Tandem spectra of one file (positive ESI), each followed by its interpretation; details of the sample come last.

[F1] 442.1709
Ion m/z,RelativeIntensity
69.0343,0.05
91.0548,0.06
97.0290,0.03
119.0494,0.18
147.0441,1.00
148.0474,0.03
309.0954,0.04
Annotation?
Tentative composition C20H28NO10+. Confidence 0.88. Energy setting: 27.5.
Peaks: 147.0441 = C9H7O2+; 119.0494 = C8H7O+; 91.0548 = C7H7+; 69.0343 = C4H5O+

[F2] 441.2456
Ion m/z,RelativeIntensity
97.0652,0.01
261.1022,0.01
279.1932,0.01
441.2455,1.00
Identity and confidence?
Tentative composition C21H38NaO8+. Confidence 0.73. Energy setting: 27.5.
Peaks: 441.2455 = C21H38NaO8+ (precursor); 279.1932 = C15H28NaO3+; 97.0652 = C6H9O+

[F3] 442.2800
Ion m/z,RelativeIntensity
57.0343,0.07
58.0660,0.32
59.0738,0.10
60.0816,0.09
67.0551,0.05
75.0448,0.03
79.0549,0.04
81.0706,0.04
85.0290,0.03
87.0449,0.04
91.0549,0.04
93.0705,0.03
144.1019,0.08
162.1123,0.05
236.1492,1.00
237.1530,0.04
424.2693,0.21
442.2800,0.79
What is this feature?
Tentative composition C23H40NO7+. Confidence 0.55. Energy setting: 27.5.
Peaks: 442.2800 = C23H40NO7+ (precursor); 424.2693 = C23H38NO6+ loss of H2O; 236.1492 = C10H22NO5+; 162.1123 = C7H16NO3+; 144.1019 = C7H14NO2+; 87.0449 = C4H7O2+; 67.0551 = C5H7+; 60.0816 = C3H10N+; 58.0660 = C3H8N+; 57.0343 = C3H5O+

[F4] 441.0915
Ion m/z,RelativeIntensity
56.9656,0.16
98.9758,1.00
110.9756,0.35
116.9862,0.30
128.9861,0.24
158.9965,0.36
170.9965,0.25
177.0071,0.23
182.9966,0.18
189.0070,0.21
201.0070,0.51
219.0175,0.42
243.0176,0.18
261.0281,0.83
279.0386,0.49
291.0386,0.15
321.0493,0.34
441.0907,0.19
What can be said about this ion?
Reads as metal adduct ion. Confidence 0.61. Energy setting: 27.5.

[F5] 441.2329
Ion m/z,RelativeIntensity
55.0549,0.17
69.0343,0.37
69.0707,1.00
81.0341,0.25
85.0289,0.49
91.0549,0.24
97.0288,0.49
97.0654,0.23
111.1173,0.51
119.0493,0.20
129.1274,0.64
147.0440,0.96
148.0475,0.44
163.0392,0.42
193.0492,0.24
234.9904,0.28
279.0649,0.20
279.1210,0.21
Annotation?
By mass alone: 129.1274 C8H17O+, 111.1173 C8H15+, 97.0654 C6H9O+, 97.0288 C5H5O2+, 91.0549 C7H7+, 85.0289 C4H5O2+, 81.0341 C5H5O+, 55.0549 C4H7+. Commonly read as 91.0549 (benzyl or tropylium), though other structures fit. Energy setting: 27.5.

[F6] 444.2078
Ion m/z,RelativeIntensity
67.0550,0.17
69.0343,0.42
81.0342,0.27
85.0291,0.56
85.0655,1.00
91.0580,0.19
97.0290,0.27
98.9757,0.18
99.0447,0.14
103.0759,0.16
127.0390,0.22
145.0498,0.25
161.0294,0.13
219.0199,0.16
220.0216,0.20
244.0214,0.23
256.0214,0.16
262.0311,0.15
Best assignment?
C17H34NO12+; most likely C17H30O12 as [M+NH4]+. No structure assigned. Confidence 0.82. Energy setting: 27.5.
Peaks: 244.0214 = C9H8O8+•; 220.0216 = C7H8O8+•; 145.0498 = C6H9O4+; 127.0390 = C6H7O3+; 103.0759 = C5H11O2+; 99.0447 = C5H7O2+; 97.0290 = C5H5O2+; 85.0655 = C5H9O+; 85.0291 = C4H5O2+; 81.0342 = C5H5O+; 69.0343 = C4H5O+; 67.0550 = C5H7+

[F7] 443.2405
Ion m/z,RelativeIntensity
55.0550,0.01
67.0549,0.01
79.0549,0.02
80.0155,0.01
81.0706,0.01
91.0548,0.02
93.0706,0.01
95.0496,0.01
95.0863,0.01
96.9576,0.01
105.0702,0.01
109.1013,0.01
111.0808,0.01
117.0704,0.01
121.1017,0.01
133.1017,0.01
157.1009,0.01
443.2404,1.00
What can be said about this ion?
Tentative composition C24H36NaO6+. This spectrum alone may not be enough to confirm it. Confidence 0.51. Energy setting: 27.5.
Peaks: 443.2404 = C24H36NaO6+ (precursor); 157.1009 = C12H13+; 133.1017 = C10H13+; 121.1017 = C9H13+; 117.0704 = C9H9+; 111.0808 = C7H11O+; 109.1013 = C8H13+; 105.0702 = C8H9+; 95.0863 = C7H11+; 95.0496 = C6H7O+; 93.0706 = C7H9+; 91.0548 = C7H7+; 81.0706 = C6H9+; 79.0549 = C6H7+; 67.0549 = C5H7+; 55.0550 = C4H7+

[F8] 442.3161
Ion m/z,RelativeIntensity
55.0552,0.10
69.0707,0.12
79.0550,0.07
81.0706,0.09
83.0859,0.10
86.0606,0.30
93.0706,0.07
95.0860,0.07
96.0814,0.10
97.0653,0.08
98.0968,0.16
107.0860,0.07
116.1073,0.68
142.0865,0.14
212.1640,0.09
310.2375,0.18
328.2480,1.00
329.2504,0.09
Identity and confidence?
Formula candidates: C24H44NO6+ (score 0.80, explains 83%). Under C24H44NO6+: main product ions: 328.2480 C18H34NO4+, 310.2375 C18H32NO3+, 107.0860 C8H11+, 97.0653 C6H9O+, 95.0860 C7H11+, 93.0706 C7H9+, 83.0859 C6H11+, 81.0706 C6H9+, 79.0550 C6H7+, 69.0707 C5H9+, 55.0552 C4H7+. Energy setting: 27.5.

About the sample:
Species named by the depositors: Lygodium japonicum
Instrument: Q Exactive
Data set: Reference metabolome of Lygodium japonicum, several tissues, redundant spectra removed
